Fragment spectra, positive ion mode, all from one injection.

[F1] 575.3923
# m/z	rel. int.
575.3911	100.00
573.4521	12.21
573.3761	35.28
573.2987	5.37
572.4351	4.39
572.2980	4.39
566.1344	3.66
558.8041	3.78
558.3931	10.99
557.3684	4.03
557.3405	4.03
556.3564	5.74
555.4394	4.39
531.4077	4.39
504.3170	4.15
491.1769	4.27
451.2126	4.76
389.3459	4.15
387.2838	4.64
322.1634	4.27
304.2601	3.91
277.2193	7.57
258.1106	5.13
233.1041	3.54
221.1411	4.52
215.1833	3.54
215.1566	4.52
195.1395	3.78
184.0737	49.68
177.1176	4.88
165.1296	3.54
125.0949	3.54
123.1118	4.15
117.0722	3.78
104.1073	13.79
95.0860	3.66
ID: Small ions: 104.1073 C5H14NO+, 95.0860 C7H11+. Commonly read as 104.1073 (choline), though other structures fit. Observed at 8.9 min.

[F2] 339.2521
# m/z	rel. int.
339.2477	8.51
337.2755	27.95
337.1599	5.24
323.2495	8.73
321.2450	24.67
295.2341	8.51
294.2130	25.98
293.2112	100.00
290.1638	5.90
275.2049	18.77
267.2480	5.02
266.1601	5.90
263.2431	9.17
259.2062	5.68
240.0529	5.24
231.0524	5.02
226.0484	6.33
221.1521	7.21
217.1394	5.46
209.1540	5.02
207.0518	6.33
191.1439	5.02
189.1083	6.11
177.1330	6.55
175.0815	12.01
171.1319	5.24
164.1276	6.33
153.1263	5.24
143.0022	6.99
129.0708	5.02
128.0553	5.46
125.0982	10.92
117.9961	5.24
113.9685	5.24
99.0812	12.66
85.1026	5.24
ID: The ion is C20H35O4+. Observed at 9.0 min.

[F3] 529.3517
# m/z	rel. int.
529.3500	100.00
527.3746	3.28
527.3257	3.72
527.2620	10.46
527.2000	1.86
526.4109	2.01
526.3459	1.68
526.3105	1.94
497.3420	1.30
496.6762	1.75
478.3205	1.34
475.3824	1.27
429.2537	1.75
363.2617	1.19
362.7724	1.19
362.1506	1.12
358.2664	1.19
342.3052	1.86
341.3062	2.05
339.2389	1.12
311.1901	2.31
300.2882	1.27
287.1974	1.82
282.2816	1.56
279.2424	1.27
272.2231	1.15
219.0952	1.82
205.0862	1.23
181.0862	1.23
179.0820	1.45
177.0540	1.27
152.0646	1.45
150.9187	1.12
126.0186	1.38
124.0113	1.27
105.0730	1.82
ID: Best ion formula, uncertain: C30H50NaO6+. A better scan would help confirm this. Observed at 9.6 min.

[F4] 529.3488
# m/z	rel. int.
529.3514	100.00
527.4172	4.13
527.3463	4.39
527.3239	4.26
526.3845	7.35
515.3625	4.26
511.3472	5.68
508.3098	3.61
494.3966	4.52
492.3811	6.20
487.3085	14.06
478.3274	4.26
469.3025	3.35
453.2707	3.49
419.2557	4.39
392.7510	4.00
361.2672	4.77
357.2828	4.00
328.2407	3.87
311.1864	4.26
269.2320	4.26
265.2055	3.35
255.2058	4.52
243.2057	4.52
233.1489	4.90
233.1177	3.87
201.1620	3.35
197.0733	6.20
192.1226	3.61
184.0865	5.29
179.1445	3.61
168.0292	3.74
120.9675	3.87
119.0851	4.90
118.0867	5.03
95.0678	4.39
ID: Best ion formula, uncertain: C30H50NaO6+. A better scan would help confirm this. Observed at 10.1 min.

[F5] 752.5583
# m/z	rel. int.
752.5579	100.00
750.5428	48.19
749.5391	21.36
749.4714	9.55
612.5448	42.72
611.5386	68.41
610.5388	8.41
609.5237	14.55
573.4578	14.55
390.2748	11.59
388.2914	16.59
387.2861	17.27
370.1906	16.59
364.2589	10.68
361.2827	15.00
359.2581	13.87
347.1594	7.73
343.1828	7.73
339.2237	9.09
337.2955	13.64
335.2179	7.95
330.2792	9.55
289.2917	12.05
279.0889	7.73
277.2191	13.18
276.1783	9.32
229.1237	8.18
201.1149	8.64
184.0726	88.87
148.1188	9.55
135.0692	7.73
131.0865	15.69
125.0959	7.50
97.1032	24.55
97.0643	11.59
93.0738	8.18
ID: Best ion formula, uncertain: C43H79NO7P+. Class: Glycerophospholipids. Confidence 0.83. Observed at 10.1 min.
Fragment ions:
- 97.0643 C6H9O+
- 125.0959 C8H13O+
- 131.0865 C10H11+
- 184.0726 C5H15NO4P+
- 229.1237 C15H17O2+
- 330.2792 C22H36NO+
- 359.2581 C23H35O3+
- 370.1906 C19H31O5P+•
- 611.5386 C41H71O3+ (loss of C2H8NO4P)
- 752.5579 precursor

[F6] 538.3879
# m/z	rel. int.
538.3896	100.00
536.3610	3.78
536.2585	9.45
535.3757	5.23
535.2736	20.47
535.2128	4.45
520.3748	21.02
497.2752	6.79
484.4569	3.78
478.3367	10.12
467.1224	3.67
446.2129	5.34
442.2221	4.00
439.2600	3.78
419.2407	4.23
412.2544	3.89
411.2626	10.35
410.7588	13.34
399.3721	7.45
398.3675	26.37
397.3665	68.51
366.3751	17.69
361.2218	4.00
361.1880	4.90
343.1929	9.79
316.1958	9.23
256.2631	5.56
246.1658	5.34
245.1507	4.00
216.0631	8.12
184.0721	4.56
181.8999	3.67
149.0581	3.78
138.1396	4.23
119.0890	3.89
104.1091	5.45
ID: Best ion formula, uncertain: C27H57NO7P+. Confidence 0.88. Observed at 10.3 min.
Fragment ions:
- 216.0631 C5H15NO6P+
- 256.2631 C16H34NO+
- 366.3751 C24H48NO+ (loss of C3H9O6P)
- 397.3665 C25H49O3+ (loss of C2H8NO4P)
- 520.3748 C27H55NO6P+ (loss of H2O)
- 538.3896 precursor

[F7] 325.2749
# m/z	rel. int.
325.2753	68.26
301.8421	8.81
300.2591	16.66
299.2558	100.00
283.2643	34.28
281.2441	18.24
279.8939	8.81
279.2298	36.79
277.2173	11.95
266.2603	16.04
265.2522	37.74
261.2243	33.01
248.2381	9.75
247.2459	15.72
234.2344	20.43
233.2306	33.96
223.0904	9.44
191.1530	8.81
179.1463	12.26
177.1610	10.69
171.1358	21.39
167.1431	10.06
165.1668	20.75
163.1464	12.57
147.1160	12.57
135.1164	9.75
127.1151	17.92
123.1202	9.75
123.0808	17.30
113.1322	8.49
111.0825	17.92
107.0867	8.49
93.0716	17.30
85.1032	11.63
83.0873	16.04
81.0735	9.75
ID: The ion is C20H37O3+. A better scan would help confirm this. Observed at 10.6 min.

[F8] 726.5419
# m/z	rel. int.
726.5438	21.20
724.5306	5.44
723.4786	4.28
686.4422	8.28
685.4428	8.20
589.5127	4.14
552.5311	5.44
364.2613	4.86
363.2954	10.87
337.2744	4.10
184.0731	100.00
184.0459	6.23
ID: Best ion formula, uncertain: C41H77NO7P+. A better scan would help confirm this. Confidence 0.70. Observed at 11.1 min.
Fragment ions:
- 184.0731 C5H15NO4P+
- 337.2744 C21H37O3+
- 364.2613 C18H39NO4P+
- 726.5438 precursor

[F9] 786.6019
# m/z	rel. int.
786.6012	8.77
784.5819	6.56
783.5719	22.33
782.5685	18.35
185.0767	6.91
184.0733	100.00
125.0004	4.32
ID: The ion is C44H85NO8P+. A better scan would help confirm this. Confidence 0.98. Observed at 11.3 min.
Fragment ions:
- 125.0004 C2H6O4P+
- 184.0733 C5H15NO4P+
- 786.6012 precursor

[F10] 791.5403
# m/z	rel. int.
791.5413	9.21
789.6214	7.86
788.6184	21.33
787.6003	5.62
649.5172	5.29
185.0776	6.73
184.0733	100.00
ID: Best ion formula, uncertain: C45H77NO8P+. Observed at 11.5 min.

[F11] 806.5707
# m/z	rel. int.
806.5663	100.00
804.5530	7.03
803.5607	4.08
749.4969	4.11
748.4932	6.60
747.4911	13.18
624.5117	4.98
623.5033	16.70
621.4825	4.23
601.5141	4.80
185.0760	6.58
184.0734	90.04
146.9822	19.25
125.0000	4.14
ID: C46H81NO8P+; most likely C46H80NO8P as [M+H]+. No structure assigned. Confidence 0.90. Observed at 11.7 min.
Fragment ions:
- 125.0000 C2H6O4P+
- 184.0734 C5H15NO4P+
- 748.4932 C42H71NO8P+ (loss of C4H10)
- 806.5663 precursor

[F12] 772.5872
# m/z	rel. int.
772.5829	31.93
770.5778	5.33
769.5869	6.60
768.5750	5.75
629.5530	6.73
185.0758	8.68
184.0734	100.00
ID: Best ion formula, uncertain: C43H83NO8P+. A better scan would help confirm this. Confidence 0.86. Observed at 12.7 min.
Fragment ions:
- 184.0734 C5H15NO4P+
- 629.5530 C41H73O4+ (loss of C2H10NO4P)
- 772.5829 precursor

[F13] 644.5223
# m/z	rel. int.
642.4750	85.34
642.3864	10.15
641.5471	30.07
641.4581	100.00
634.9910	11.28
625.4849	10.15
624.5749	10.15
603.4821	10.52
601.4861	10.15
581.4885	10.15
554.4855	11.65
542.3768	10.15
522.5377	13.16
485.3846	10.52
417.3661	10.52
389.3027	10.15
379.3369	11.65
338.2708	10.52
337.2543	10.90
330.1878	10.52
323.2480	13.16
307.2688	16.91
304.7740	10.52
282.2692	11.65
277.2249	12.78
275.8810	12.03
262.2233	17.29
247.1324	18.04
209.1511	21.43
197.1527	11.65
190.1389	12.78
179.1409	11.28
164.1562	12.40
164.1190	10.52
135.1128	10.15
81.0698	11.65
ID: Small ions: 135.1128 C5H15N2O2+, 81.0698 C6H9+. Observed at 12.8 min.

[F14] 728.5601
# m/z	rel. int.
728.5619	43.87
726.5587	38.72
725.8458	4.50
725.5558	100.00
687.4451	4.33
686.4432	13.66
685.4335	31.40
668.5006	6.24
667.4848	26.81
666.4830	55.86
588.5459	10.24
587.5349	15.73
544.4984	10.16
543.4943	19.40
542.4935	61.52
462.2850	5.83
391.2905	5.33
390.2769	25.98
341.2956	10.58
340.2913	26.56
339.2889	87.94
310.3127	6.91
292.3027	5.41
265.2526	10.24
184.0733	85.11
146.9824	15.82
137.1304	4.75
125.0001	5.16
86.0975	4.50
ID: The ion is C41H79NO7P+. Observed at 12.9 min.

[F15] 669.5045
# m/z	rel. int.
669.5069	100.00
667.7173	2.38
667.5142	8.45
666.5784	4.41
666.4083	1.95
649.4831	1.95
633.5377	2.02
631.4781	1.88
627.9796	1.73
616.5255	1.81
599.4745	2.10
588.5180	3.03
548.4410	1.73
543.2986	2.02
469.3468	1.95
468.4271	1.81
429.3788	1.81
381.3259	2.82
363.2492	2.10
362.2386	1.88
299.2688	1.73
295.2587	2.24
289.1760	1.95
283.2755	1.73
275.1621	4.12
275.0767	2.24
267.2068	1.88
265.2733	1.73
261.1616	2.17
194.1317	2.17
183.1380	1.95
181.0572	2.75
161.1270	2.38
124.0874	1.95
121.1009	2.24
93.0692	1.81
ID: Small ions: 121.1009 C9H13+, 93.0692 C7H9+. Observed at 13.5 min.

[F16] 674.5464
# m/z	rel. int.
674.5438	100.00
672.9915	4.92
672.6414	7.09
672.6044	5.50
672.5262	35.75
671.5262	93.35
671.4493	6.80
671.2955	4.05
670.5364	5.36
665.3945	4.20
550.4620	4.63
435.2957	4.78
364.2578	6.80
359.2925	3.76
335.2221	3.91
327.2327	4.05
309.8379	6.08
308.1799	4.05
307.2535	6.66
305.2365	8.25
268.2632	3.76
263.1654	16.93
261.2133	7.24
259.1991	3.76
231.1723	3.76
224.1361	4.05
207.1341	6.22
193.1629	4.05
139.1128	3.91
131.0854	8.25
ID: Best ion formula, uncertain: C42H73O6+. The selected precursor is its M+1 isotope peak. Observed at 13.6 min.

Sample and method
Sample origin: Mus musculus
Mass spectrometer: maXis
Sample: antibiotics: none; method: reverse phase C18, ESI positive, maXis Impact HD; treatment: high-fat diet; extract: ethanol-water (9:1); strain: C57Bl/6; material: feces; genotype: wild type; time: 11 months; health: NASH, obesity, HCC
Title: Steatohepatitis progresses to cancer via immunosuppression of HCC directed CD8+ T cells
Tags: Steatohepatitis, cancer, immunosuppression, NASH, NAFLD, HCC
